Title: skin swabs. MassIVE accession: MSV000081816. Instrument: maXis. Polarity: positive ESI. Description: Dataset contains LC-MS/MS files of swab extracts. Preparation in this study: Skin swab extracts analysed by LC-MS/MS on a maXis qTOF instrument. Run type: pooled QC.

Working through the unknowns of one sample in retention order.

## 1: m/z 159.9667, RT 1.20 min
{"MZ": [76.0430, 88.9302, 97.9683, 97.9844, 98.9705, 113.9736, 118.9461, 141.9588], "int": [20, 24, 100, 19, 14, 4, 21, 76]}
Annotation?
Reads as inorganic or metal-containing ion. Estimated probability 0.80.

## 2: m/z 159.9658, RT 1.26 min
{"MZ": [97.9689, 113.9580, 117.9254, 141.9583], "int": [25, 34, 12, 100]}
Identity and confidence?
Reads as inorganic or metal-containing ion. A better scan would help confirm this. Estimated probability 0.78.

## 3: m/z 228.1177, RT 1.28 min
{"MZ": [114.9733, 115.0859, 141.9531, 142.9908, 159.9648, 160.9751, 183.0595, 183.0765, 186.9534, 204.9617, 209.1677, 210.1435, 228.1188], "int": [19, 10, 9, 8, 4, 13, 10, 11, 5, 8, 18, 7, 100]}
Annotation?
The ion is C9H19NNaO4+. This ion alone may not settle the call.

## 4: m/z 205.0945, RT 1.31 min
{"MZ": [76.0739, 103.0793, 118.0669, 130.0640, 132.0820, 145.0941, 146.0590, 147.0621, 159.0901, 160.0702, 170.0416, 170.1151, 170.1332, 186.9575, 188.0694, 188.1292, 189.0726, 205.0964], "int": [1, 1, 1, 2, 5, 2, 27, 2, 2, 1, 1, 2, 1, 1, 100, 4, 6, 25], "ion": ["", "", "", "", "C9H10N+ loss of C2H3NO2", "", "C9H8NO+ loss of C2H5NO", "", "", "", "", "", "", "", "C11H10NO2+ loss of NH3", "", "", "C11H13N2O2+ precursor"]}
What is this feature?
[M+H]+ of C11H12N2O2, probably Tryptophan, NC(Cc1c[nH]c2ccccc12)C(=O)O. Estimated probability 0.82.
Chance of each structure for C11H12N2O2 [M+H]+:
Tryptophan, NC(Cc1c[nH]c2ccccc12)C(=O)O: 82%
something else: 18%

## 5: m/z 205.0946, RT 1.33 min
{"MZ": [91.0596, 97.9720, 105.9302, 132.0827, 144.0822, 146.0583, 147.0617, 159.0917, 161.0942, 170.0580, 174.1079, 188.0698, 188.1287, 188.1833, 189.0741, 205.0966], "int": [1, 1, 1, 4, 1, 13, 2, 4, 1, 2, 1, 100, 4, 1, 7, 29], "ion": ["", "", "", "", "", "C9H8NO+ loss of C2H5NO", "", "C10H11N2+ tryptophan immonium", "", "", "", "C11H10NO2+ loss of NH3", "", "", "", "C11H13N2O2+ precursor"]}
Which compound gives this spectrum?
[M+H]+ of C11H12N2O2, probably Tryptophan, NC(Cc1c[nH]c2ccccc12)C(=O)O. Estimated probability 0.83.
Chance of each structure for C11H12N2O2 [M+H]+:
Tryptophan, NC(Cc1c[nH]c2ccccc12)C(=O)O: 83%
something else: 17%

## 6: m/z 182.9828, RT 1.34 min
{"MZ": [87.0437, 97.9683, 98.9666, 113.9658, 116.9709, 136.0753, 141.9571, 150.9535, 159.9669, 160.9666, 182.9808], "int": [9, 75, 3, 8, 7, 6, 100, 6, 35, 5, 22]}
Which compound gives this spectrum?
Reads as inorganic or metal-containing ion. Estimated probability 0.80.

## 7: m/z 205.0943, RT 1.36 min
{"MZ": [118.0613, 144.0797, 146.0596, 159.0941, 160.0936, 170.0603, 170.1161, 186.1117, 187.0802, 188.0691, 189.0750, 205.0964], "int": [2, 2, 13, 6, 2, 3, 4, 1, 2, 100, 10, 25], "ion": ["", "", "C9H8NO+ loss of C2H5NO", "", "", "", "", "", "", "C11H10NO2+ loss of NH3", "", "C11H13N2O2+ precursor"]}
Best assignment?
[M+H]+ of C11H12N2O2, probably Tryptophan, NC(Cc1c[nH]c2ccccc12)C(=O)O. Class: Indoles and derivatives. Estimated probability 0.83.
Chance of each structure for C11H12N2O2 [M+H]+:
Tryptophan, NC(Cc1c[nH]c2ccccc12)C(=O)O: 83%
something else: 17%

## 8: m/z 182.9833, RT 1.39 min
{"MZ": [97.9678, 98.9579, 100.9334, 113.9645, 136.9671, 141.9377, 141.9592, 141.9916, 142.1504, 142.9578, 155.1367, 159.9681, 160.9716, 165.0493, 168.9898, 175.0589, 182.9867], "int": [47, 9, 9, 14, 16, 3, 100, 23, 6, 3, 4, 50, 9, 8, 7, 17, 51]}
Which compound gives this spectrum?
Reads as inorganic or metal-containing ion. Estimated probability 0.80.
